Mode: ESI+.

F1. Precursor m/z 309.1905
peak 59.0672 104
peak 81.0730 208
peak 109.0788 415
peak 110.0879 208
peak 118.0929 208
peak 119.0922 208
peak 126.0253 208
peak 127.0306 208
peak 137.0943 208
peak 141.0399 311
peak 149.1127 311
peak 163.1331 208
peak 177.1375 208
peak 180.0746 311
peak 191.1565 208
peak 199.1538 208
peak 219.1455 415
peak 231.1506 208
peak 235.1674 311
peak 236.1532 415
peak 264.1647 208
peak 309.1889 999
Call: Losses from the precursor: C6H10O4 to 163.1331. By mass alone: 163.1331 C8H19O3+. Eluted at 5.3 min.

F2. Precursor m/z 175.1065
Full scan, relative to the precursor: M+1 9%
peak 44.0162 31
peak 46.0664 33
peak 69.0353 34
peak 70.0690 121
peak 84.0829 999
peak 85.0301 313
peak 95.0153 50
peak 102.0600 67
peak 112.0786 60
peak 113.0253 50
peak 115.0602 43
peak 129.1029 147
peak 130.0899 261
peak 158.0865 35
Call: C7H15N2O3+; most likely C7H14N2O3 as [M+H]+. No structure assigned. Likely class: Carboxylic acids and derivatives. Eluted at 5.3 min.
Fragment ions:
84.0829 C5H10N+ (C2H5NO3 lost)
85.0301 C4H5O2+ (C3H10N2O lost)
129.1029 C6H13N2O+ (CH2O2 lost)

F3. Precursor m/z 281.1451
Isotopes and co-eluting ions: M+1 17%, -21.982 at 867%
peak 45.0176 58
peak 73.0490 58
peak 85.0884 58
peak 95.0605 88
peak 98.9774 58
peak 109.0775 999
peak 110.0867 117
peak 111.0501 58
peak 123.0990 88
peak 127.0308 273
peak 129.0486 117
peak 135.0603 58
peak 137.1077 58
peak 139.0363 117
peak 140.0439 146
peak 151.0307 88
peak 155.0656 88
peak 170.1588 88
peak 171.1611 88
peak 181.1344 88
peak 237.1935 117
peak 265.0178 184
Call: C12H22N2NaO4+; most likely C12H22N2O4 as [M+Na]+. No structure assigned. Another ion of the same compound would help confirm this. Eluted at 5.3 min.
Fragment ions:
95.0605 C5H7N2+
109.0775 C6H9N2+
137.1077 C8H13N2+
139.0363 C5H8NaO3+
181.1344 C10H17N2O+

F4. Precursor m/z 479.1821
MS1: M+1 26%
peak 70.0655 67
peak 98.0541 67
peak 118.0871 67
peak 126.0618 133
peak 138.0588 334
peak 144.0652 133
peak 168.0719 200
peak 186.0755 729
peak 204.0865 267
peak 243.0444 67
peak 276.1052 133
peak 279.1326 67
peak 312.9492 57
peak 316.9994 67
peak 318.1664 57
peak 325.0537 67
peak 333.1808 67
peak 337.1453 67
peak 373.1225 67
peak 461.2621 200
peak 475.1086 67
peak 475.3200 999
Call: Losses from the precursor: C8H13NO5 to 276.1052. By mass alone: 118.0871 C5H12NO2+, 70.0655 C4H8N+. Eluted at 5.3 min.

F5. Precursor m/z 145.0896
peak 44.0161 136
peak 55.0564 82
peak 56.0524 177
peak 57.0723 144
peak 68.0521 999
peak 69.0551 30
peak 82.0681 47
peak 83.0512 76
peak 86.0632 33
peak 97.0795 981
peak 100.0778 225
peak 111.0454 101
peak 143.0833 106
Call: By mass alone: 83.0512 C5H7O+. Eluted at 5.3 min.

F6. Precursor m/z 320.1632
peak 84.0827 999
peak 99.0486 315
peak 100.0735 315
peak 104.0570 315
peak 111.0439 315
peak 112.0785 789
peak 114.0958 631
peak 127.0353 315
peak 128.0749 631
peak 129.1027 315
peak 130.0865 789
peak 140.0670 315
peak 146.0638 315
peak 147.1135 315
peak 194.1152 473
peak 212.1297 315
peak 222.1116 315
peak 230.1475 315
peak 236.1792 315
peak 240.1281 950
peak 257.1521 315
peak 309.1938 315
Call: By mass alone: 84.0827 C5H10N+. Often a marker: 84.0827 (lysine or pipecolate immonium); isomers are possible. Eluted at 5.3 min.

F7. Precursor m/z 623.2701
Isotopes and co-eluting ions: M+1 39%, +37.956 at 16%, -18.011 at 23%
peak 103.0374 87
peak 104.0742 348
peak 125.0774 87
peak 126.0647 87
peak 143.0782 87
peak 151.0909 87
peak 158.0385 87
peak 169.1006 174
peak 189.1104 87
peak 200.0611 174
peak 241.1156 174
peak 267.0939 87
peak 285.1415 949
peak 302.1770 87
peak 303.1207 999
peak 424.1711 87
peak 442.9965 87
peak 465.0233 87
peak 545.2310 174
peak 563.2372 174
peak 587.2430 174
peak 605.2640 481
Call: Losses from the precursor: H2O to 605.2640, C6H6 to 545.2310. Eluted at 5.3 min.

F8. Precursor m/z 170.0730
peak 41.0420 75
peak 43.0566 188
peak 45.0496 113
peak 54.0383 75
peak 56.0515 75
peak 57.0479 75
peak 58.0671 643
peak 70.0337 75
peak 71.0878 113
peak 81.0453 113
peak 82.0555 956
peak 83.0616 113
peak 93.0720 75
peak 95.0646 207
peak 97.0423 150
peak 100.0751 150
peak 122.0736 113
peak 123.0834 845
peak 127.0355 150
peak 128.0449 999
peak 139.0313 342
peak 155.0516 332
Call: Losses from the precursor: CH5N to 139.0313. By mass alone: 93.0720 C7H9+, 58.0671 C3H8N+. Eluted at 5.3 min.

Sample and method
Organism: Haliotis discus hannai
MS platform: ABI Sciex 5600 TripleTOF
Sample: method: positive ion mode, HILIC; acclimation: 30 °C for 62 days; treatment: 31 °C acute heat for 3 hours; material: hepatopancreas; heat exposure: group H exposure to 31°C for 3hours; chromatography: HILIC; Acquity UPLC BEH Amide (100 x 2.1mm, 1.7µm)
Dataset: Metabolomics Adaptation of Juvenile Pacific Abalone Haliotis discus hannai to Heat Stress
